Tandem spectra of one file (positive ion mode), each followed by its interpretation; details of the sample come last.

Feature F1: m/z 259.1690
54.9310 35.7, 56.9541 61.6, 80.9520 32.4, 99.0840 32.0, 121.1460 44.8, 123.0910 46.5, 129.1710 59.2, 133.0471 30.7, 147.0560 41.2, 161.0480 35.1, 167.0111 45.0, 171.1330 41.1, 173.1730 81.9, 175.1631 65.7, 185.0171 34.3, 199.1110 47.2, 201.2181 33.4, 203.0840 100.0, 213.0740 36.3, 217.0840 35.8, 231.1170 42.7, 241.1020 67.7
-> No confident match or formula. It comes off at 13.1 min.

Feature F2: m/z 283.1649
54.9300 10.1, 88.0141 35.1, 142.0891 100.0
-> Ion formula probably C14H23N2O4+. A better scan would help confirm this. Some main peaks are unassigned, so the spectrum may be mixed. It comes off at 13.2 min.

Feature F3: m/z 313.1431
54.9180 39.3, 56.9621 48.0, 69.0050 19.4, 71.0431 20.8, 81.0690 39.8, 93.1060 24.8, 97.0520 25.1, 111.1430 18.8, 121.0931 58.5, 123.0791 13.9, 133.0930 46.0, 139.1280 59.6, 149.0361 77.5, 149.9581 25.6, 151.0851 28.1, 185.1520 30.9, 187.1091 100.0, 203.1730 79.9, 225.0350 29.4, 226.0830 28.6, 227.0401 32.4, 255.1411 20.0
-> Ion formula probably C19H21O4+. A better scan would help confirm this. Some main peaks are unassigned, so the spectrum may be mixed. It comes off at 13.2 min.

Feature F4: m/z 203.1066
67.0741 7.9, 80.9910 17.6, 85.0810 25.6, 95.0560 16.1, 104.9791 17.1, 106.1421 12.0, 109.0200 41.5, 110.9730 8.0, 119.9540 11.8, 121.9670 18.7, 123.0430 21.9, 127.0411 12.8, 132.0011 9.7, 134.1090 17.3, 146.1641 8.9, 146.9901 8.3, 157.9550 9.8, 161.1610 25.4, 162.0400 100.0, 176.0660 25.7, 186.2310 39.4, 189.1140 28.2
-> Ion formula probably C13H15O2+. This ion alone may not settle the call. Some main peaks are unassigned, so the spectrum may be mixed. It comes off at 13.1 min.

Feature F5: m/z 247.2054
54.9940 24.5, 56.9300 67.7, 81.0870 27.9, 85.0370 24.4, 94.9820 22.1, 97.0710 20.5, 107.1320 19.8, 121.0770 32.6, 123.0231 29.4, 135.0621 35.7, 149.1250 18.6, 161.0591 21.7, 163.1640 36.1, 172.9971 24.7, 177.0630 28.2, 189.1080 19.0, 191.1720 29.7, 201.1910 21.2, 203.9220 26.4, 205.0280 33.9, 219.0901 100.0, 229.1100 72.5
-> Unassigned. It comes off at 13.2 min.

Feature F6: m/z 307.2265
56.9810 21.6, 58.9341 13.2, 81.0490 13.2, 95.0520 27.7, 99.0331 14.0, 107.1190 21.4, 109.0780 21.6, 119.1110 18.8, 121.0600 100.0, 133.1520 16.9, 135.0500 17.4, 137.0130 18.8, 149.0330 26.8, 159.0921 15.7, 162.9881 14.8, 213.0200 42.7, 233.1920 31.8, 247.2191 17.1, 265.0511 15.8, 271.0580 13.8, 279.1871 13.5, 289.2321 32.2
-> Unknown. It comes off at 13.2 min.

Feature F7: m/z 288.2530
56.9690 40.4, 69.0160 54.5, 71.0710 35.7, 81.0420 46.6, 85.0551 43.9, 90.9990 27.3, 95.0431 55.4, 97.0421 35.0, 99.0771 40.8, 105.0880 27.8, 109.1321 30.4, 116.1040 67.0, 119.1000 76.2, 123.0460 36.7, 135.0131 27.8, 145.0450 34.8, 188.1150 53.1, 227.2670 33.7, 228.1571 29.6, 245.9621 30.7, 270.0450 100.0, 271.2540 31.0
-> Ion formula probably C16H34NO3+. It comes off at 13.1 min.

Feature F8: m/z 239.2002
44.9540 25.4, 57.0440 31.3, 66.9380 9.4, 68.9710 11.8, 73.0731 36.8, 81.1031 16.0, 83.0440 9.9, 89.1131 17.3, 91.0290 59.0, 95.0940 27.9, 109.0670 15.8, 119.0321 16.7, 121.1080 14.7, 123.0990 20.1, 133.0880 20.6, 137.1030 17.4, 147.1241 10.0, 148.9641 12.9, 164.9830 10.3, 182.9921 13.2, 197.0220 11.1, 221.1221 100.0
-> Unassigned. It comes off at 13.1 min.

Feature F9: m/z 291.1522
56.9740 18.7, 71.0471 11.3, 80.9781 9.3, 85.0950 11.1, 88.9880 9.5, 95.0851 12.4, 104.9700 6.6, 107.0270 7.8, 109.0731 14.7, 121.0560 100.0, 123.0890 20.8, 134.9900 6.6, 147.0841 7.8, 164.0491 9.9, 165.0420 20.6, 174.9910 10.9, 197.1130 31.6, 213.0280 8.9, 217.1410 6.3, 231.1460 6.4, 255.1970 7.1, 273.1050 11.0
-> Unassigned. It comes off at 13.1 min.

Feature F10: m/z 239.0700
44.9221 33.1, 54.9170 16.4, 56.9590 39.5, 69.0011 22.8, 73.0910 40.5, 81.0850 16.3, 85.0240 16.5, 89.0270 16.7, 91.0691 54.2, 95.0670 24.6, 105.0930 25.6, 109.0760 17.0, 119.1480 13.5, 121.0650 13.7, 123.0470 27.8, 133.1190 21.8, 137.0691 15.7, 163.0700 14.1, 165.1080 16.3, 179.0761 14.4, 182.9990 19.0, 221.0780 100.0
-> Unassigned. It comes off at 13.2 min.

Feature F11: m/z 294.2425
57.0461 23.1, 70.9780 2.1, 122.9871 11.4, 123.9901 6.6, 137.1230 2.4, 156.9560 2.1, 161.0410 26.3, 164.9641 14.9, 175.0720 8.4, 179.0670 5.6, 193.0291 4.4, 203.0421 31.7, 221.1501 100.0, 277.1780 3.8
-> Ion formula probably C18H32NO2+. Some main peaks are unassigned, so the spectrum may be mixed. It comes off at 13.2 min.

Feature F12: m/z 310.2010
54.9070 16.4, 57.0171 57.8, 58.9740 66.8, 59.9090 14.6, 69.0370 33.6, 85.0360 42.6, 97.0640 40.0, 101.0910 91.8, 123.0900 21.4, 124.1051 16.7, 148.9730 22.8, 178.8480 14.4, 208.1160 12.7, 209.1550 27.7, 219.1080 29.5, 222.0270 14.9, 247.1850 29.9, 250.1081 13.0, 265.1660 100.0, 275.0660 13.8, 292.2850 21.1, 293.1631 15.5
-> Ion formula probably C17H28NO4+. Some main peaks are unassigned, so the spectrum may be mixed. It comes off at 13.2 min.

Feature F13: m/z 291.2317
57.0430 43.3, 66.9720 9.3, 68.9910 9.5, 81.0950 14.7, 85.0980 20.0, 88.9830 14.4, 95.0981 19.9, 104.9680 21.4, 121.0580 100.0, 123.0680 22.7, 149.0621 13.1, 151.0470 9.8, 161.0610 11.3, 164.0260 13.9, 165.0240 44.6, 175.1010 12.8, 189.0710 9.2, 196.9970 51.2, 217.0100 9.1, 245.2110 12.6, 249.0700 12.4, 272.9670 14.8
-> Ion formula probably C19H31O2+. Some main peaks are unassigned, so the spectrum may be mixed. It comes off at 13.1 min.

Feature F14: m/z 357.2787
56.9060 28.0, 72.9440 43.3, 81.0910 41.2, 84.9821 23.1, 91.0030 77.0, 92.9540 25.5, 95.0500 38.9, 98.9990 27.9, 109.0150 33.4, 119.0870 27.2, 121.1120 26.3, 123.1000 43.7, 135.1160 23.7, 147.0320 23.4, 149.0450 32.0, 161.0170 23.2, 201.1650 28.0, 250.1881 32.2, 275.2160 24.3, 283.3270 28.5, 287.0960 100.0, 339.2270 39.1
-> No confident match or formula. It comes off at 13.2 min.

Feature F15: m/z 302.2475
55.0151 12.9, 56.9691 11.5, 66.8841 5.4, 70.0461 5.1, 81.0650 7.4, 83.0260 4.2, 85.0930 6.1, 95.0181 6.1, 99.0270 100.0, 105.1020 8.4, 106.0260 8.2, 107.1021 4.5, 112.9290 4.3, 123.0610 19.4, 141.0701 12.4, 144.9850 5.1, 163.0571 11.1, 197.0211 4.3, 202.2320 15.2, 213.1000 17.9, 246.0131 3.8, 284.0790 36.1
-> Unassigned. It comes off at 13.2 min.

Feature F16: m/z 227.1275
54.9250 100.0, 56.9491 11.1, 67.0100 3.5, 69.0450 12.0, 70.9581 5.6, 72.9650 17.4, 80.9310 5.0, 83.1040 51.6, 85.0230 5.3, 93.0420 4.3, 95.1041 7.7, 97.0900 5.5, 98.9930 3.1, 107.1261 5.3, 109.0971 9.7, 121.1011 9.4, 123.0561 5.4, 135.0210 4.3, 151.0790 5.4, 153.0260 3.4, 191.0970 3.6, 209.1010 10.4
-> Composition C12H19O4+; not identified further. A better scan would help confirm this. Some main peaks are unassigned, so the spectrum may be mixed. It comes off at 13.2 min.

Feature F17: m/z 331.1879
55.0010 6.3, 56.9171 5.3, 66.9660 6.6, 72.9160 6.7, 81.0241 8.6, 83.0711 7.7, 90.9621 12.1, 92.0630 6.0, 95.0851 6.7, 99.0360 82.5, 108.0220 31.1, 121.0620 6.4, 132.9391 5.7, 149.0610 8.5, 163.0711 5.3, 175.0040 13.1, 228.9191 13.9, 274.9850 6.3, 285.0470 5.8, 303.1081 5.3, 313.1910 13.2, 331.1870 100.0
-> Unassigned. It comes off at 13.2 min.

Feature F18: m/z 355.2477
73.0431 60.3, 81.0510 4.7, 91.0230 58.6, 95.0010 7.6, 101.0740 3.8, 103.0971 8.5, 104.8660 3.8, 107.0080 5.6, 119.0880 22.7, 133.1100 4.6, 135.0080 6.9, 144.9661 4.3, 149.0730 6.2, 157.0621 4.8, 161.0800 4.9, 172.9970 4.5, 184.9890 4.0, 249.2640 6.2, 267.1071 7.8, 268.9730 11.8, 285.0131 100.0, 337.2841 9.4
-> Ion formula probably C20H35O5+. The call may need more than this one scan. Some main peaks are unassigned, so the spectrum may be mixed. It comes off at 13.2 min.

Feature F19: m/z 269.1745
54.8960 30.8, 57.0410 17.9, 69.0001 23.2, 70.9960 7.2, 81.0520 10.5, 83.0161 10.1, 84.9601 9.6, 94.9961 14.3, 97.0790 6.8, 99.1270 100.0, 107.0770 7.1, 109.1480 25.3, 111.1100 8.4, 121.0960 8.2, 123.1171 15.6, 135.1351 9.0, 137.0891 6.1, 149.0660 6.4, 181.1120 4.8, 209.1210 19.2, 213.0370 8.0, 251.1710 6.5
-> Precursor loses C6H10O4 to 123.1171. It comes off at 13.1 min.

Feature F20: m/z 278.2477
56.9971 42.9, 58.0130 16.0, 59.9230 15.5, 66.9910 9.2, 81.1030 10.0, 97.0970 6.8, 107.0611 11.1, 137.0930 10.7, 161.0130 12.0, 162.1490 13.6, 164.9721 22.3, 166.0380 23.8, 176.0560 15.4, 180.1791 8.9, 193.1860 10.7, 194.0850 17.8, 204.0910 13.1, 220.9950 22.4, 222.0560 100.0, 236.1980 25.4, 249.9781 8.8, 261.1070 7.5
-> Unknown. It comes off at 13.2 min.

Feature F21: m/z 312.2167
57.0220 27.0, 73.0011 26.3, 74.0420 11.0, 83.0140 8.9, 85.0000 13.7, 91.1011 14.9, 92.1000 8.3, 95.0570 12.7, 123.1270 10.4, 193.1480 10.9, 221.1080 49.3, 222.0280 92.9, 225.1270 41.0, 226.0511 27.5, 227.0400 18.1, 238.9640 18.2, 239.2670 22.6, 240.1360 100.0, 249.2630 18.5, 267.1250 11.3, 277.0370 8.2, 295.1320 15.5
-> Ion formula probably C17H30NO4+. A better scan would help confirm this. Some main peaks are unassigned, so the spectrum may be mixed. It comes off at 13.2 min.

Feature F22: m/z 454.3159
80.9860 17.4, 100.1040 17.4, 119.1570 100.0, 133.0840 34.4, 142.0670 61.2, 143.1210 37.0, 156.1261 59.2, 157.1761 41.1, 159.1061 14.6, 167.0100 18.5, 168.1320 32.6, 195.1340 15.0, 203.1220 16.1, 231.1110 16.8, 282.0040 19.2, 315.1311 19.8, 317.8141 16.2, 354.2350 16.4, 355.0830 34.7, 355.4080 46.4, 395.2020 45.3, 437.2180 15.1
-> Ion formula probably C25H44NO6+. A better scan would help confirm this. Some main peaks are unassigned, so the spectrum may be mixed. It comes off at 13.1 min.

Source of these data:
Organism or sample type: Homo sapiens
Acquired on: Orbitrap Eclipse
Preparation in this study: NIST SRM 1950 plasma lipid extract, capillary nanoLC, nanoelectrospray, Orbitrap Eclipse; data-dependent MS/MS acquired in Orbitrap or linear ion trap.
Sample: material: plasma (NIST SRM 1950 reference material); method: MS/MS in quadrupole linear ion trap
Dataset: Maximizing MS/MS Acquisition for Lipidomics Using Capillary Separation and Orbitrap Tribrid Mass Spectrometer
Keywords: lipidomics, nanoLC, tribrid instrument
